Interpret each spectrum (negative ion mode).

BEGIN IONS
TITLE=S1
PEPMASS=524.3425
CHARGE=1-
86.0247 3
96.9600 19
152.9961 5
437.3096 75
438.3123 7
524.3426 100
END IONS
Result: Ranked ion formulas (unconfirmed): C29H50NO5S-, score 0.65. Top candidate: [M-H]- of C29H51NO5S. Under C29H50NO5S-: fragments: 437.3096 C26H45O3S-, 96.9600 HO4S-. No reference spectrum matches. tR 11.8 min. Collision energy 30.

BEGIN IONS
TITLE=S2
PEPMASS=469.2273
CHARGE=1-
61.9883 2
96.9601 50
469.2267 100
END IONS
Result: C24H37O7S-; most likely C24H38O7S as [M-H]-. No structure assigned. Class: Steroids and steroid derivatives. tR 11.8 min. Collision energy 30.
Peak formulas, by exact mass: 96.9601 = HO4S- | 469.2267 = precursor

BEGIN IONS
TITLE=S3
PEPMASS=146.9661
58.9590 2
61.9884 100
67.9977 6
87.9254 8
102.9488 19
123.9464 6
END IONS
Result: Reads as inorganic or metal-containing ion. A better scan would help confirm this. tR 11.8 min. Collision energy 30.

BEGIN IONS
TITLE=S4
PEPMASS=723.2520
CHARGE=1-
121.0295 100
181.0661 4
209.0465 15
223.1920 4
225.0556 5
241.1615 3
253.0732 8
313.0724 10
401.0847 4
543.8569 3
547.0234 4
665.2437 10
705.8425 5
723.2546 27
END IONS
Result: C34H43O17-; most likely C34H44O17 as [M-H]-. No structure assigned. tR 11.8 min. Collision energy 30.
Peak formulas, by exact mass: 121.0295 = C7H5O2- | 209.0465 = C10H9O5- | 225.0556 = C14H9O3- | 313.0724 = C17H13O6- | 665.2437 = C32H41O15- (C2H2O2 lost) | 723.2546 = precursor

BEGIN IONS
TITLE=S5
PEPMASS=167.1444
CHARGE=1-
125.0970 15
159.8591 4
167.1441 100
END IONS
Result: C11H19O-; most likely C11H20O as [M-H]-. No structure assigned. A better scan would help confirm this. tR 11.8 min. Collision energy 30.
Peak formulas, by exact mass: 125.0970 = C8H13O- (C3H6 lost) | 167.1441 = precursor

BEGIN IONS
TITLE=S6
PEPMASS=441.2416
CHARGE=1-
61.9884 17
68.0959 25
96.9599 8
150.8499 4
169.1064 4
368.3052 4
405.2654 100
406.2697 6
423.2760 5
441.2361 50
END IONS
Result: Precursor loses HCl to 405.2654. Ranked ion formulas (unconfirmed): C24H38ClO5-, score 0.36. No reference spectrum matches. tR 11.8 min. Collision energy 30.

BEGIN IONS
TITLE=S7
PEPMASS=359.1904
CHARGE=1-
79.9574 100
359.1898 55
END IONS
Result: Tentative composition C18H31O5S-. tR 11.8 min. Collision energy 30.
Possible structures for C18H32O5S [M-H]- (probability): 12-sulfooctadeca-9,12-dienoic acid, CCCCCC=C(CC=CCCCCCCCC(=O)O)S(=O)(=O)O (0.18) | 2-sulfooctadeca-9,12-dienoic acid, CCCCCC=CCC=CCCCCCCC(C(=O)O)S(=O)(=O)O (0.05) | other (0.77)

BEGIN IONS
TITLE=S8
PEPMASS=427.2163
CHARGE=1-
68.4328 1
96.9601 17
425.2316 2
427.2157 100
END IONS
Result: C22H35O6S-; most likely C22H36O6S as [M-H]-. No structure assigned. A better scan would help confirm this. tR 11.8 min. Collision energy 30.
Peak formulas, by exact mass: 96.9601 = HO4S- | 427.2157 = precursor

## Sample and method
Acquired on: Thermo Scientific Q Exactive Plus
Repository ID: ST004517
